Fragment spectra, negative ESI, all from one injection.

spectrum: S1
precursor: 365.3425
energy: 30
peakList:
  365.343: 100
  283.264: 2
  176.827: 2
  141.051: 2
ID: Tentative composition C24H45O2-. Retention time: 4.3 min.

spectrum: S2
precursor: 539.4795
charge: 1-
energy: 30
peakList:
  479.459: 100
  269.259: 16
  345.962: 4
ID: Precursor loses C2H4O2 to 479.459. Ranked ion formulas (unconfirmed): C32H63N2O4- (46% of fragment height). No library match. Retention time: 4.4 min.

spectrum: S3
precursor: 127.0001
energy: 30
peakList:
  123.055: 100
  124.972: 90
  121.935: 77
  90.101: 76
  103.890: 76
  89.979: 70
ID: Reads as inorganic or metal-containing ion. Confidence 0.65. Retention time: 4.5 min.

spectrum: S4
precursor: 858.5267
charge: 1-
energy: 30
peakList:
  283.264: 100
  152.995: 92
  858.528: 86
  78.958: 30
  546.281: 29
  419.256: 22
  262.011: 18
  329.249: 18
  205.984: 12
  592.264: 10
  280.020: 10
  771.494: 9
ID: Probably PS 40:5, C46H80NO10P, as [M+Na-2H]-. Another ion of the same compound would help confirm this. Confidence 0.87. Retention time: 4.6 min.
Peak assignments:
- 205.984 C3H6NNaO6P-
- 280.020 C6H12NNaO8P-
- 283.264 C18H35O2-
- 329.249 C22H33O2-
- 546.281 C24H46NNaO9P-
- 592.264 C28H44NNaO9P-
- 771.494 C43H73NaO8P- loss of C3H5NO2
- 858.528 C46H78NNaO10P- (precursor)

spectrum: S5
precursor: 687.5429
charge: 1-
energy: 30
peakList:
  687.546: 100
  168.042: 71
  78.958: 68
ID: Likely formula C38H77N2O6P ([M-H]-, ion C38H76N2O6P-). Confidence 0.77. Retention time: 4.6 min.
Peak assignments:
- 168.042 C4H11NO4P-
- 687.546 C38H76N2O6P- (precursor)
Ranked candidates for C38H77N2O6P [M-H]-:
- CCCCCCCCCCCCCC=CC(O)C(COP(=O)(O)OCCN(C)C)NC(=O)CCCCCCCCCCCCCCC (21%)
- not listed (79%)

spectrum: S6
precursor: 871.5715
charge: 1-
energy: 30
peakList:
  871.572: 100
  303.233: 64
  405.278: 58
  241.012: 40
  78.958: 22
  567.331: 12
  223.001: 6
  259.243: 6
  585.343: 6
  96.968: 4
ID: Probably PI O-38:4, C47H85O12P, as [M-H]-. Confidence 0.82. Retention time: 4.7 min.
Peak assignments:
- 223.001 C6H8O7P-
- 241.012 C6H10O8P-
- 259.243 C19H31-
- 303.233 C20H31O2-
- 405.278 C21H42O5P-
- 567.331 C27H52O10P-
- 871.572 C47H84O12P- (precursor)

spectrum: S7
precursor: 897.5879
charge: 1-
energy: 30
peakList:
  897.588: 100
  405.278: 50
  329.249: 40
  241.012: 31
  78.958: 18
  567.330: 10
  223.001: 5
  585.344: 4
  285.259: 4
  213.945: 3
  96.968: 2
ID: Probably PI O-40:5, C49H87O12P, as [M-H]-. Confidence 0.73. Retention time: 4.7 min.
Peak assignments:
- 223.001 C6H8O7P-
- 241.012 C6H10O8P-
- 285.259 C21H33-
- 329.249 C22H33O2-
- 405.278 C21H42O5P-
- 567.330 C27H52O10P-
- 897.588 C49H86O12P- (precursor)

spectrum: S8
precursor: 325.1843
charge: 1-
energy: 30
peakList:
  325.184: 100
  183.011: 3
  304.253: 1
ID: Likely formula C18H30O3S ([M-H]-, ion C18H29O3S-). Likely class: Benzene and substituted derivatives. This scan alone may not settle the call. Confidence 0.93. Retention time: 4.8 min.
Peak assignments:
- 183.011 C8H7O3S-
- 325.184 C18H29O3S- (precursor)
Ranked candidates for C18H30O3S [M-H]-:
- 4-dodecan-3-ylbenzenesulfonic acid, CCCCCCCCCC(CC)c1ccc(S(=O)(=O)O)cc1 (16%)
- 4-dodecan-6-ylbenzenesulfonic acid, CCCCCCC(CCCCC)c1ccc(S(=O)(=O)O)cc1 (11%)
- 4-dodecan-2-ylbenzenesulfonic acid, CCCCCCCCCCC(C)c1ccc(S(=O)(=O)O)cc1 (6%)
- Dodecylbenzenesulfonic acid, CCCCCCCCCCCCc1ccc(S(=O)(=O)O)cc1 (5%)
- not listed (62%)

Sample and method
Organism or sample type: Homo sapiens
MS platform: Thermo Q Exactive HF hybrid Orbitrap
Mass range: lowmz
Material: iPSC-derived cardiomyocytes
Time: 6 days
Method: reversed phase C18, negative mode
Treatment: fatty acid supplementation
Genotype: HADHA mutant
Dataset: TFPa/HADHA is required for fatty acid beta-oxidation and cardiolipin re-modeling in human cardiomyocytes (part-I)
